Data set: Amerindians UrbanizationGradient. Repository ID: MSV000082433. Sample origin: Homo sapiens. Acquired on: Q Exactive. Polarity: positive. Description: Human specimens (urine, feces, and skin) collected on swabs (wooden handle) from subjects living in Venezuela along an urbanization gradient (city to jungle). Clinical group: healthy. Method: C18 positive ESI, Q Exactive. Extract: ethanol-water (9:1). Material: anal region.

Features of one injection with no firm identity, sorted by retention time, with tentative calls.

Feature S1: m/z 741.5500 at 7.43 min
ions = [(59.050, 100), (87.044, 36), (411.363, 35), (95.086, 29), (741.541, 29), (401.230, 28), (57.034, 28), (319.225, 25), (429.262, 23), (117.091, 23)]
Ion formula probably C41H78N2O7P+. This ion alone may not settle the call.
Fragment ions: 57.034 C3H5O+ | 59.050 C3H7O+ | 87.044 C4H7O2+ | 95.086 C7H11+ | 117.091 C6H13O2+ | 319.225 C20H31O3+ | 411.363 C29H47O+

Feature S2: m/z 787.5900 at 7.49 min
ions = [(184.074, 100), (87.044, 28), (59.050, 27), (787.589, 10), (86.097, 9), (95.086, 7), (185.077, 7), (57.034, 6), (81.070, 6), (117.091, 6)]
By mass alone: 95.086 C7H11+, 87.044 C4H7O2+, 86.097 C5H12N+, 81.070 C6H9+, 59.050 C3H7O+, 57.034 C3H5O+.

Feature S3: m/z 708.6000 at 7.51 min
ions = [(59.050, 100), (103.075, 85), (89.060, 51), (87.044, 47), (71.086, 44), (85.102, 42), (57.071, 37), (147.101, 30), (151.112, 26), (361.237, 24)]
By mass alone: 89.060 C4H9O2+, 87.044 C4H7O2+, 85.102 C6H13+, 71.086 C5H11+, 59.050 C3H7O+, 57.071 C4H9+. Commonly read as 89.060 (polyethylene glycol unit), though other structures fit. Formula candidates: C39H82NO9+ (100% of fragment height).

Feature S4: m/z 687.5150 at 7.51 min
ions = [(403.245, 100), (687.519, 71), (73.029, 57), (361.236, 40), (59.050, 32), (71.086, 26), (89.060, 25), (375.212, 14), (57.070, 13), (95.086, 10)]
By mass alone: 95.086 C7H11+, 89.060 C4H9O2+, 73.029 C3H5O2+, 71.086 C5H11+, 59.050 C3H7O+, 57.070 C4H9+. Commonly read as 89.060 (polyethylene glycol unit), though other structures fit. Formula candidates: C40H72NaO7+ (89% of fragment height).

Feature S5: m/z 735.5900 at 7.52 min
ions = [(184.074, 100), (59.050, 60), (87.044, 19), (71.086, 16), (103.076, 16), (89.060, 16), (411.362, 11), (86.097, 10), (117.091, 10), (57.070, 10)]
By mass alone: 89.060 C4H9O2+, 87.044 C4H7O2+, 86.097 C5H12N+, 71.086 C5H11+, 59.050 C3H7O+, 57.070 C4H9+. Commonly read as 89.060 (polyethylene glycol unit), though other structures fit.

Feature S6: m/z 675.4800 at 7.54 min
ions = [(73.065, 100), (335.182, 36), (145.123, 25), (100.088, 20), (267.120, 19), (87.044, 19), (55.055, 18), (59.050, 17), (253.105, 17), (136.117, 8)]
By mass alone: 87.044 C4H7O2+, 73.065 C4H9O+, 59.050 C3H7O+, 55.055 C4H7+. Formula candidates: C38H68NaO8+ (93% of fragment height).

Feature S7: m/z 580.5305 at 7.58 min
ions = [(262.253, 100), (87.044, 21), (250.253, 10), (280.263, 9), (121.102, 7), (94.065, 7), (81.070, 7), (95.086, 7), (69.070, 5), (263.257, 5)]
Likely formula C36H69NO4 ([M+H]+, ion C36H70NO4+). Likely class: Fatty Acyls.
Fragment ions: 69.070 C5H9+ | 81.070 C6H9+ | 87.044 C4H7O2+ | 94.065 C6H8N+ | 95.086 C7H11+ | 250.253 C17H32N+ | 262.253 C18H32N+ | 280.263 C18H34NO+

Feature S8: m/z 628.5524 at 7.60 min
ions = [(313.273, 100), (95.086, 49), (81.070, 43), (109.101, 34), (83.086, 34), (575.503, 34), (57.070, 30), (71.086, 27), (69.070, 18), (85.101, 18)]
Ion formula probably C37H74NO6+.
Fragment ions: 57.070 C4H9+ | 69.070 C5H9+ | 71.086 C5H11+ | 81.070 C6H9+ | 83.086 C6H11+ | 85.101 C6H13+ | 95.086 C7H11+ | 109.101 C8H13+ | 313.273 C19H37O3+ | 575.503 C37H67O4+ (2 H2O + NH3 lost)

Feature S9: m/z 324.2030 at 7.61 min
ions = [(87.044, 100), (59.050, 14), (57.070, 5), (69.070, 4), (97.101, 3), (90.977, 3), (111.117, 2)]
Likely formula C14H26O7 ([M+NH4]+, ion C14H30NO7+).
Fragment ions: 57.070 C4H9+ | 59.050 C3H7O+ | 69.070 C5H9+ | 87.044 C4H7O2+

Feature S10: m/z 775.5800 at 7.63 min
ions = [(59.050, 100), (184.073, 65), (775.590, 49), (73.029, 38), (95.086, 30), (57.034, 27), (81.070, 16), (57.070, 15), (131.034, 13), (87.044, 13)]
Ion formula probably C45H80N2O6P+. A better scan would help confirm this.
Fragment ions: 57.034 C3H5O+ | 57.070 C4H9+ | 59.050 C3H7O+ | 73.029 C3H5O2+ | 81.070 C6H9+ | 87.044 C4H7O2+ | 95.086 C7H11+ | 184.073 C5H15NO4P+

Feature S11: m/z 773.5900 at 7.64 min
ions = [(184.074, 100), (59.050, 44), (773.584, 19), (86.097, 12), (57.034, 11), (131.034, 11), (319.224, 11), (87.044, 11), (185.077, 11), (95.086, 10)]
By mass alone: 95.086 C7H11+, 87.044 C4H7O2+, 86.097 C5H12N+, 59.050 C3H7O+, 57.034 C3H5O+.

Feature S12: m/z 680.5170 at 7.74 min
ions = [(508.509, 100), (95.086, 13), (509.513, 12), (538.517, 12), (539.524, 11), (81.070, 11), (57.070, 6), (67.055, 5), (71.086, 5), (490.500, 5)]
By mass alone: 95.086 C7H11+, 81.070 C6H9+, 71.086 C5H11+, 67.055 C5H7+, 57.070 C4H9+.

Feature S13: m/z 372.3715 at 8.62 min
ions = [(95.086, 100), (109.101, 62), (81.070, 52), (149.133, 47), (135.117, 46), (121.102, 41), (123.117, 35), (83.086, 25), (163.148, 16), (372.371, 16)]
Ion formula probably C27H47+. What was isolated is the M+1 isotope of that ion.

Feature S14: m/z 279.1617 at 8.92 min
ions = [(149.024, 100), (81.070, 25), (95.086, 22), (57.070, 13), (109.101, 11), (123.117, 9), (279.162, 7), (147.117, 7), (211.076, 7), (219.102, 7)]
By mass alone: 147.117 C11H15+, 123.117 C9H15+, 109.101 C8H13+, 95.086 C7H11+, 81.070 C6H9+, 57.070 C4H9+. Formula candidates: C13H27O4S+ (78% of fragment height).
